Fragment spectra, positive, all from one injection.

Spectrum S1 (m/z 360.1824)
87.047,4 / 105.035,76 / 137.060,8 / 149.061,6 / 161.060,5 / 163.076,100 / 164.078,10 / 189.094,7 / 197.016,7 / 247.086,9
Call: [M+NH4]+ of C20H22O5; best candidate, uncertain: Di(propylene glycol) dibenzoate, CC(COCC(C)OC(=O)c1ccccc1)OC(=O)c1ccccc1. Class: Benzene and substituted derivatives. Estimated probability 0.61. RT = 174 s.
Candidates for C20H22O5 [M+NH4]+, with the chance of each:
- Di(propylene glycol) dibenzoate, CC(COCC(C)OC(=O)c1ccccc1)OC(=O)c1ccccc1 (0.61)
- 2-(2-benzoyloxypropoxy)propyl benzoate, CC(COC(=O)c1ccccc1)OCC(C)OC(=O)c1ccccc1 (0.14)
- 2-(1-benzoyloxypropan-2-yloxy)propyl benzoate, CC(COC(=O)c1ccccc1)OC(C)COC(=O)c1ccccc1 (0.06)
- 3-(3-benzoyloxypropoxy)propyl benzoate, O=C(OCCCOCCCOC(=O)c1ccccc1)c1ccccc1 (0.04)
- not listed (0.15)
Assigned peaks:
- 189.094 C12H13O2+
- 163.076 C10H11O2+
- 161.060 C10H9O2+
- 149.061 C9H9O2+
- 137.060 C8H9O2+
- 105.035 C7H5O+

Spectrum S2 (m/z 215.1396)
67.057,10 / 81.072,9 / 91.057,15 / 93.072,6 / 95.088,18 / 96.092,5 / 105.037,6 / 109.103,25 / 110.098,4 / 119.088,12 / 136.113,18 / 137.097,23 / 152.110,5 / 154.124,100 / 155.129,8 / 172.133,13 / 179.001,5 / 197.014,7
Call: Tentative composition C10H19N2O3+. Estimated probability 0.63. RT = 176 s.
Candidates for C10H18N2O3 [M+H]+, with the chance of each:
- 2-[1-[(carbamoylamino)methyl]cyclohexyl]acetic acid, NC(=O)NCC1(CC(=O)O)CCCCC1 (0.23)
- not listed (0.77)
Assigned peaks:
- 172.133 C9H18NO2+ (loss of HNCO)
- 154.124 C9H16NO+ (loss of CH3NO2)
- 137.097 C9H13O+ (loss of CH6N2O2)
- 136.113 C9H14N+ (loss of CH5NO3)
- 119.088 C9H11+ (loss of CH8N2O3)
- 109.103 C8H13+
- 93.072 C7H9+
- 91.057 C7H7+
- 81.072 C6H9+

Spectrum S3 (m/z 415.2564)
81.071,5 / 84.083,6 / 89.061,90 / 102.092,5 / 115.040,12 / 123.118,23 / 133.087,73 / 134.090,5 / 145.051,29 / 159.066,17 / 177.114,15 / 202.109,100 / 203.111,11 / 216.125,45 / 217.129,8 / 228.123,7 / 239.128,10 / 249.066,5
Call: Ion formula C18H39O10+; adduct and structure open. Class: Organooxygen compounds. Estimated probability 1.00. RT = 179 s.
Assigned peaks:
- 177.114 C8H17O4+
- 159.066 C7H11O4+
- 145.051 C6H9O4+
- 133.087 C6H13O3+
- 123.118 C9H15+
- 115.040 C5H7O3+
- 89.061 C4H9O2+
- 81.071 C6H9+

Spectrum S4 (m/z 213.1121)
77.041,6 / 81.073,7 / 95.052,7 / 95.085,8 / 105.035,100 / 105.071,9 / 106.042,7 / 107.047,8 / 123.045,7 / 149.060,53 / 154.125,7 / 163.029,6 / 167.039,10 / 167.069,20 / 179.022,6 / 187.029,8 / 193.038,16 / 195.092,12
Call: C11H17O4+; most likely C11H16O4 as [M+H]+. No structure assigned. This scan alone may not settle the call. Estimated probability 0.80. RT = 179 s.
Candidates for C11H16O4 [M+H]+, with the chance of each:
- 4-(3-hydroxypropyl)-2,6-dimethoxyphenol, COc1cc(CCCO)cc(OC)c1O (0.10)
- 2-[2-hydroxyethoxy(phenyl)methoxy]ethanol, OCCOC(OCCO)c1ccccc1 (0.03)
- not listed (0.87)
Assigned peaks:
- 167.069 C9H11O3+ (loss of C2H6O)
- 149.060 C9H9O2+ (loss of C2H8O2)
- 123.045 C7H7O2+ (loss of C4H10O2)
- 105.071 C8H9+
- 105.035 C7H5O+
- 95.085 C7H11+

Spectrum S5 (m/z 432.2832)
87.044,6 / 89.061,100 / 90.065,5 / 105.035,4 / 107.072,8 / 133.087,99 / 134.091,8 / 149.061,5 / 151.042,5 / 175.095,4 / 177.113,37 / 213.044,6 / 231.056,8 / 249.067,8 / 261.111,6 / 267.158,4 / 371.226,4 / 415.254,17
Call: [M+NH4]+ of C18H38O10, probably Nonaethylene glycol, OCCOCCOCCOCCOCCOCCOCCOCCOCCO. Class: Organooxygen compounds. Estimated probability 0.85. RT = 180 s.
Candidates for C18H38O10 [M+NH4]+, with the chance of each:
- Nonaethylene glycol, OCCOCCOCCOCCOCCOCCOCCOCCOCCO (0.85)
- not listed (0.15)
Assigned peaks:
- 415.254 C18H39O10+ (loss of NH3)
- 371.226 C16H35O9+ (*OCCOCCOCCOCCOCCOCCOCCOCCO)
- 177.113 C8H17O4+ (*CCOCCOCCOCCO)
- 151.042 C8H7O3+
- 149.061 C9H9O2+
- 133.087 C6H13O3+ (*CCOCCOCCO)
- 107.072 C4H11O3+ (*OCCOCCO)
- 105.035 C7H5O+
- 89.061 C4H9O2+ (*CCOCCO)
- 87.044 C4H7O2+

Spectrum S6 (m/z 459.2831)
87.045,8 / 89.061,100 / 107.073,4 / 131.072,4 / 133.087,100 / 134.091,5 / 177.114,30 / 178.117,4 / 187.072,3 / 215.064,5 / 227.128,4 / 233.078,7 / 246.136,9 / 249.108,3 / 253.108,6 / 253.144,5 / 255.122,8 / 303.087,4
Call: [M+H]+ of C20H42O11, probably decaethylene glycol, OCCOCCOCCOCCOCCOCCOCCOCCOCCOCCO. Class: Organooxygen compounds. Estimated probability 0.85. RT = 187 s.
Candidates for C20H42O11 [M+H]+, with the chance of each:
- decaethylene glycol, OCCOCCOCCOCCOCCOCCOCCOCCOCCOCCO (0.85)
- not listed (0.15)
Assigned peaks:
- 227.128 C12H19O4+
- 177.114 C8H17O4+ (*CCOCCOCCOCCO)
- 133.087 C6H13O3+ (*CCOCCOCCO)
- 131.072 C6H11O3+
- 89.061 C4H9O2+ (*CCOCCO)
- 87.045 C4H7O2+

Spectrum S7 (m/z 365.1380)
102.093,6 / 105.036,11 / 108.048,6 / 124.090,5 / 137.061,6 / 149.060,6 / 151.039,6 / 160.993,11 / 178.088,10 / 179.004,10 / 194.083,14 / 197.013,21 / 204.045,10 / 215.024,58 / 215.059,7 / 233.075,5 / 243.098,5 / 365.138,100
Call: Tentative composition C20H22NaO5+. This scan alone may not settle the call. Much of the strong signal is not assigned to this ion. RT = 190 s

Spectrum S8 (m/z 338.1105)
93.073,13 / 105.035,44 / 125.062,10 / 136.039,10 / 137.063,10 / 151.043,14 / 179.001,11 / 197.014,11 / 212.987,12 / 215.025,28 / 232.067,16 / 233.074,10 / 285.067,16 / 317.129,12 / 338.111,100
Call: Tentative composition C18H18NaO5+. The selected precursor is its M+1 isotope peak. RT = 190 s

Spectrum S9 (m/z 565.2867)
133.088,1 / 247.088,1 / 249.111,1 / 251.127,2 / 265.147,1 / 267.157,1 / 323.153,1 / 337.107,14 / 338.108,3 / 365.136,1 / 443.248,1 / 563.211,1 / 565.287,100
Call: Ion formula C24H46NaO13+; adduct and structure open. Another ion of the same compound would help confirm this. RT = 192 s

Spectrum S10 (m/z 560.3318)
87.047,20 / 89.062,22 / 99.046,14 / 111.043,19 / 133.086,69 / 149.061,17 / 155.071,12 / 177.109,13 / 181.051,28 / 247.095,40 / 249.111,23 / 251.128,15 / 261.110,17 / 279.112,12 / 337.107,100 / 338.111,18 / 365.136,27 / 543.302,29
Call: C24H50NO13+; most likely C24H46O13 as [M+NH4]+. No structure assigned. This scan alone may not settle the call. Estimated probability 0.88. RT = 192 s.
Assigned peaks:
- 543.302 C24H47O13+ (loss of NH3)
- 251.128 C14H19O4+
- 249.111 C14H17O4+
- 247.095 C14H15O4+
- 181.051 C9H9O4+
- 155.071 C8H11O3+
- 149.061 C9H9O2+
- 133.086 C6H13O3+
- 99.046 C5H7O2+
- 89.062 C4H9O2+

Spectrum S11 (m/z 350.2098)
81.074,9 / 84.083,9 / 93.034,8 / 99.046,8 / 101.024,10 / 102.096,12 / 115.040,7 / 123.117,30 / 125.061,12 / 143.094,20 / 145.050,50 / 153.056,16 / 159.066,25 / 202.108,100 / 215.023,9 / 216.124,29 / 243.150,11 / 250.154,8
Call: Tentatively Ile-Ala-Phe, CCC(C)C(N)C(=O)NC(C)C(=O)NC(Cc1ccccc1)C(=O)O or a related isomer (C18H27N3O4, [M+H]+). This scan alone may not settle the call. Estimated probability 0.55. RT = 192 s.
Candidates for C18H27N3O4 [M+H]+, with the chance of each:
- Ile-Ala-Phe, CCC(C)C(N)C(=O)NC(C)C(=O)NC(Cc1ccccc1)C(=O)O (0.55)
- Leu-Ala-Phe, CC(C)CC(N)C(=O)NC(C)C(=O)NC(Cc1ccccc1)C(=O)O (0.04)
- not listed (0.41)
Assigned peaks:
- 250.154 C13H20N3O2+
- 243.150 C15H19N2O+
- 216.124 C10H18NO4+
- 202.108 C9H16NO4+
- 159.066 C7H11O4+
- 153.056 C8H9O3+
- 145.050 C6H9O4+
- 125.061 C7H9O2+
- 123.117 C9H15+
- 115.040 C5H7O3+
- 101.024 C4H5O3+
- 99.046 C5H7O2+
- 93.034 C6H5O+

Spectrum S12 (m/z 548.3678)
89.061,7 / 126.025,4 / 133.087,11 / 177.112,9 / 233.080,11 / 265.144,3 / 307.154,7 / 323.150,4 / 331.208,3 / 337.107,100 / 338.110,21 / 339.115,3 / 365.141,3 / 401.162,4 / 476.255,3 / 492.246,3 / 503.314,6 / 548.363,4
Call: Tentative composition C24H54NO12+. This scan alone may not settle the call. Much of the strong signal is not assigned to this ion. RT = 194 s

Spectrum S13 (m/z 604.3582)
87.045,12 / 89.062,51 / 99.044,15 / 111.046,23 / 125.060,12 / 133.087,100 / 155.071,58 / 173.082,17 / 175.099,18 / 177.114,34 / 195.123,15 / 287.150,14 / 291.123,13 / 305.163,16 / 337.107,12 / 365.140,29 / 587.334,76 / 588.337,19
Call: C26H54NO14+; most likely C26H50O14 as [M+NH4]+. No structure assigned. This scan alone may not settle the call. Estimated probability 0.82. RT = 196 s.
Assigned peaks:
- 587.334 C26H51O14+ (loss of NH3)
- 305.163 C14H25O7+
- 291.123 C16H19O5+
- 287.150 C14H23O6+
- 195.123 C8H19O5+
- 177.114 C8H17O4+
- 175.099 C8H15O4+
- 173.082 C8H13O4+
- 155.071 C8H11O3+
- 133.087 C6H13O3+
- 125.060 C7H9O2+
- 111.046 C6H7O2+
- 99.044 C5H7O2+
- 89.062 C4H9O2+
- 87.045 C4H7O2+

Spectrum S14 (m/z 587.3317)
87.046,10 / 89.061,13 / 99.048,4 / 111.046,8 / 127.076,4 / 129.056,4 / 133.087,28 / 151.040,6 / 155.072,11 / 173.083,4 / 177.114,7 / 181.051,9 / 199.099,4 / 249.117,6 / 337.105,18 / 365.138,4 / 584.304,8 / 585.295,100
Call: Ion formula C26H51O14+; adduct and structure open. This scan alone may not settle the call. Much of the strong signal is not assigned to this ion. RT = 197 s

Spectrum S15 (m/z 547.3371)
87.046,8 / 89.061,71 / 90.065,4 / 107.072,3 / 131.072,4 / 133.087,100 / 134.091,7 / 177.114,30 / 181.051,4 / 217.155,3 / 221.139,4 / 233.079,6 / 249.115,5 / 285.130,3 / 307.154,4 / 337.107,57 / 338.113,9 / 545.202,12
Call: [M+H]+ of C24H50O13, probably dodecaethylene glycol, OCCOCCOCCOCCOCCOCCOCCOCCOCCOCCOCCOCCO. Class: Organooxygen compounds. Estimated probability 0.77. RT = 198 s.
Candidates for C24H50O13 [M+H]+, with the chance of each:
- dodecaethylene glycol, OCCOCCOCCOCCOCCOCCOCCOCCOCCOCCOCCOCCO (0.77)
- not listed (0.23)
Assigned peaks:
- 249.115 C14H17O4+
- 177.114 C8H17O4+ (*CCOCCOCCOCCO)
- 133.087 C6H13O3+ (*CCOCCOCCO)
- 89.061 C4H9O2+ (*CCOCCO)
- 87.046 C4H7O2+

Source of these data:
Species: Homo sapiens
MS platform: maXis
Study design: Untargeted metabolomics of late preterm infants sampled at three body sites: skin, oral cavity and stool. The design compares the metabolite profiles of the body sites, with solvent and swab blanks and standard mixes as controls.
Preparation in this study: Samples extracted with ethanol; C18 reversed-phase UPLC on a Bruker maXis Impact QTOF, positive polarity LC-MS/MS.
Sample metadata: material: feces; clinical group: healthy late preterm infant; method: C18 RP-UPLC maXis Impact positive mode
